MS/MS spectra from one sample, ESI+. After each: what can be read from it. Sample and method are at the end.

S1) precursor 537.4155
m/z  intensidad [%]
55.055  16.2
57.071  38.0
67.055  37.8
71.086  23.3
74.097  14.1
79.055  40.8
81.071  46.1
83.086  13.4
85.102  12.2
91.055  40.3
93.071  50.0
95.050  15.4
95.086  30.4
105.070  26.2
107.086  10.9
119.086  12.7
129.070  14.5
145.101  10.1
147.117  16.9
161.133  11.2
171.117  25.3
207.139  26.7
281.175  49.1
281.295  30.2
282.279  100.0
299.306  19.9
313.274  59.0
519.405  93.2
Best ion formula, uncertain: C32H57O6+. CE 27.5.

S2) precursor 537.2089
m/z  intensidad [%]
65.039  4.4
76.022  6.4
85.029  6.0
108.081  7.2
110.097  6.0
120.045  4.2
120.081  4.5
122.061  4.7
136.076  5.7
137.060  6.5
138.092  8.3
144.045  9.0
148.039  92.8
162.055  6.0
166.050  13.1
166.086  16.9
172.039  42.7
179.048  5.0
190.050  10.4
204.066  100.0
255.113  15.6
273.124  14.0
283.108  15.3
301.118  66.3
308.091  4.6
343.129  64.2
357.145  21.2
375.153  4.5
Fragments with one fitting formula: 148.039 C8H6NO2+, 138.092 C8H12NO+, 110.097 C7H12N+, 108.081 C7H10N+, 85.029 C4H5O2+. Ranked ion formulas (unconfirmed): C26H37N2O6S2+ (score 0.13, explains 97%); C25H33N2O11+ (score 0.09, explains 97%). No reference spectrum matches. CE 27.5.

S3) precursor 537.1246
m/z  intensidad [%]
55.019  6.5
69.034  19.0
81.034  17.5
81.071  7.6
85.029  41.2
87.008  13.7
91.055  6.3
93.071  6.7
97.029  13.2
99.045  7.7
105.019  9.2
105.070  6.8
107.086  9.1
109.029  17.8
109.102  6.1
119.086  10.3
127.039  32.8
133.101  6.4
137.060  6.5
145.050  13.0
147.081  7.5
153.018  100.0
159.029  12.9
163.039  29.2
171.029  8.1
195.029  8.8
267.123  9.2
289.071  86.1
Fragments: 289.071 C15H13O6+, 163.039 C9H7O3+, 153.018 C7H5O4+, 127.039 C6H7O3+, 85.029 C4H5O2+, 69.034 C4H5O+. Tentatively O=C(O)CC(=O)OCC1OC(Oc2cc(O)c3c(c2)OC(c2ccc(O)c(O)c2)CC3=O)C(O)C(O)C1O or a related isomer (C24H24O14, [M+H]+). CE 27.5.
Chance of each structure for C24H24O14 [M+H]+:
O=C(O)CC(=O)OCC1OC(Oc2cc(O)c3c(c2)OC(c2ccc(O)c(O)c2)CC3=O)C(O)C(O)C1O 0.38
O=C(O)CC(=O)OCC1OC(Oc2cc(O)cc3c2C(=O)CC(c2ccc(O)c(O)c2)O3)C(O)C(O)C1O (in silico) 0.06
not listed 0.56

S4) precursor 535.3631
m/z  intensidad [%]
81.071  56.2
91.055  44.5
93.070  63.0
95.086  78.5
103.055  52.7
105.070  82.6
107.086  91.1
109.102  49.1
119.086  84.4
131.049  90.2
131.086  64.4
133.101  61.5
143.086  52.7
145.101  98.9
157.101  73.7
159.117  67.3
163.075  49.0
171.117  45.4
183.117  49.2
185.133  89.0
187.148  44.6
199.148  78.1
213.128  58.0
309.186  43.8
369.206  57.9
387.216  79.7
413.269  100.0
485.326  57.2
Best ion formula, uncertain: C31H51O7+. CE 27.5.

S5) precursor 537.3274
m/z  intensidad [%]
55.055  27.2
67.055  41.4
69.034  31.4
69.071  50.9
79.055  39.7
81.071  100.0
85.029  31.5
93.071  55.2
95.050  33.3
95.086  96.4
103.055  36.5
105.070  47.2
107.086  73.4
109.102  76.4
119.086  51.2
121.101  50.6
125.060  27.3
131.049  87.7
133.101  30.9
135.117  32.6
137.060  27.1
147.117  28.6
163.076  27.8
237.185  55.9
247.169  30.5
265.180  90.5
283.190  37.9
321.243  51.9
Fragments with one fitting formula: 109.102 C8H13+, 107.086 C8H11+, 95.086 C7H11+, 93.071 C7H9+, 81.071 C6H9+. No confident formula. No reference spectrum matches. CE 27.5.

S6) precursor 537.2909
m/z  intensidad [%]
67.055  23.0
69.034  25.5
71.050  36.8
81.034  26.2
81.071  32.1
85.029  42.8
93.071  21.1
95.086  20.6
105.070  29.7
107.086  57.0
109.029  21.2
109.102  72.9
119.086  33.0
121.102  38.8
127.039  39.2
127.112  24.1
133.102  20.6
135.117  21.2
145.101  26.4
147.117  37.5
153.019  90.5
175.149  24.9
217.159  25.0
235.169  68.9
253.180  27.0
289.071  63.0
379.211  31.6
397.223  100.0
Fragments with one fitting formula: 127.039 C6H7O3+, 121.102 C9H13+, 109.102 C8H13+, 107.086 C8H11+, 85.029 C4H5O2+. No confident formula. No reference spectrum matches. CE 27.5.

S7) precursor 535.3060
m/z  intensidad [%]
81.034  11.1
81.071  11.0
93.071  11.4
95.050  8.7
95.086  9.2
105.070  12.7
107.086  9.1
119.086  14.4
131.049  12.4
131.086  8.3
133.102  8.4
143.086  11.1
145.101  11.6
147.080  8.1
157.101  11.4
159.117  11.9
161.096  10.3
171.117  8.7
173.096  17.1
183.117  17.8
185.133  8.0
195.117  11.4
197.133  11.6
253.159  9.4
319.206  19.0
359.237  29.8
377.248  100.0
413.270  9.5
Best ion formula, uncertain: C33H43O6+. CE 27.5.

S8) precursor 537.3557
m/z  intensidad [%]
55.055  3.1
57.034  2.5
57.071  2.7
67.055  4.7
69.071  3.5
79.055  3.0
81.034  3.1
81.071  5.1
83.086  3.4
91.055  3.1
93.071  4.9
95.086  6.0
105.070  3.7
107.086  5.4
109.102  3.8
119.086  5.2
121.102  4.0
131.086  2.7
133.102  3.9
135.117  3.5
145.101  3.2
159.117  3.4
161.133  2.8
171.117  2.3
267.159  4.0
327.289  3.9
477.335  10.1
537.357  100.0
Losses from the precursor: C2H4O2 to 477.335. Fragments: 477.335 C30H46NaO3+, 119.086 C9H11+, 107.086 C8H11+, 95.086 C7H11+, 93.071 C7H9+, 81.071 C6H9+. Best ion formula, uncertain: C32H50NaO5+. CE 27.5.

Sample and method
Source given for the study: Melia azedarach
MS platform: Q Exactive
Project: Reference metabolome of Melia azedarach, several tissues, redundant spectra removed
